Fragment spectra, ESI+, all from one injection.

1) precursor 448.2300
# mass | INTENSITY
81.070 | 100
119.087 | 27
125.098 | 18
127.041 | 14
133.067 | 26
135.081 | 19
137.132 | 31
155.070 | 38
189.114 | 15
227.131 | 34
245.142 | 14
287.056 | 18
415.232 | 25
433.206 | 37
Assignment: Low-mass fragments fit 155.070 C8H11O3+, 137.132 C10H17+, 135.081 C9H11O+, 81.070 C6H9+. No formula scored well. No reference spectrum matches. Retention 4.0 min.

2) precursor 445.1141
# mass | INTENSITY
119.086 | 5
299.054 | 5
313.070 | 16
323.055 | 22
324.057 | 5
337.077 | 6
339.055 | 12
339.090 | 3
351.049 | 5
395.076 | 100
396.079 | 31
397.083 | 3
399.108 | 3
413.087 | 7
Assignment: Tentative composition C22H21O10+. Confidence 0.68. Retention 4.0 min.
Peak assignments: 413.087: C21H17O9+ (loss of CH4O) | 395.076: C21H15O8+ (loss of CH6O2) | 351.049: C19H11O7+ (loss of C3H10O3) | 323.055: C18H11O6+ (loss of C4H10O4) | 313.070: C17H13O6+ (loss of C5H8O4) | 119.086: C9H11+

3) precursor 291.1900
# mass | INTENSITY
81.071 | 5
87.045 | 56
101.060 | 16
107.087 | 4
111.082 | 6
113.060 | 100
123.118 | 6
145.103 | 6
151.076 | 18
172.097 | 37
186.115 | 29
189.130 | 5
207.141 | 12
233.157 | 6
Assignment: Low-mass fragments fit 113.060 C6H9O2+, 101.060 C5H9O2+, 87.045 C4H7O2+. No formula scored well. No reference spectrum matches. Retention 4.0 min.

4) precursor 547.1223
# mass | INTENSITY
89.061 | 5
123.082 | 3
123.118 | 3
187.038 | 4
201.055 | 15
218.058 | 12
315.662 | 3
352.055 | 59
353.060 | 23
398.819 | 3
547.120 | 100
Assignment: C27H24NaO11+; most likely C27H24O11 as [M+Na]+. No structure assigned. This scan alone may not settle the call. Confidence 0.89. Retention 4.0 min.
Peak assignments: 547.120: C27H24NaO11+ precursor | 352.055: C17H13NaO7+• | 218.058: C12H10O4+• | 201.055: C12H9O3+ | 123.118: C9H15+

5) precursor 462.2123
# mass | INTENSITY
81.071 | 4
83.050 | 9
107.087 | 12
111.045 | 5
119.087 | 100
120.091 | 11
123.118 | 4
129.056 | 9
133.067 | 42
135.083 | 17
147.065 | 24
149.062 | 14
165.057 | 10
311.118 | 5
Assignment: Composition C24H32NO8+; not identified further. This scan alone may not settle the call. Some main peaks are unassigned, so the spectrum may be mixed. Retention 4.1 min.

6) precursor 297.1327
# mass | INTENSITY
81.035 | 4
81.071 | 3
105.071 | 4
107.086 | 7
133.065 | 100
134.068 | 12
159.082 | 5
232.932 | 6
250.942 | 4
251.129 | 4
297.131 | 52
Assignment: Ranked ion formulas (unconfirmed): C15H21O6+ (score 0.76, explains 42%). The first would be C15H20O6 as [M+H]+. If C15H21O6+: assigned ions: 133.065 C9H9O+, 107.086 C8H11+. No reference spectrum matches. Retention 4.1 min.

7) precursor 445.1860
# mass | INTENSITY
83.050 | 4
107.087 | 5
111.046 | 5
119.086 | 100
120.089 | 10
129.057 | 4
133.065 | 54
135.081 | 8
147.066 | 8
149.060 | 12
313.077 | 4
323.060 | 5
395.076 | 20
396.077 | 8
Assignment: Low-mass fragments fit 147.066 C6H11O4+, 135.081 C9H11O+, 119.086 C9H11+. No formula scored well. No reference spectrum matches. Retention 4.0 min.

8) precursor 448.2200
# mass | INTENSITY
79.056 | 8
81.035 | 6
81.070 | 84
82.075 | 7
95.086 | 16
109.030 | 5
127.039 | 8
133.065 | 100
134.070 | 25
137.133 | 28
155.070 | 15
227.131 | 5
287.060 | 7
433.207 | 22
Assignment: C20H34NO10+; most likely C20H30O10 as [M+NH4]+. No structure assigned. Confidence 0.77. Retention 4.1 min.
Peak assignments: 155.070: C8H11O3+ | 137.133: C10H17+ | 133.065: C9H9O+ | 127.039: C6H7O3+ | 95.086: C7H11+ | 81.070: C6H9+

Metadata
Organism or sample type: Zea mays
Instrument: Q-Exactive
Sample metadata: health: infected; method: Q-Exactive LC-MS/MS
Study: 3D-Maize I
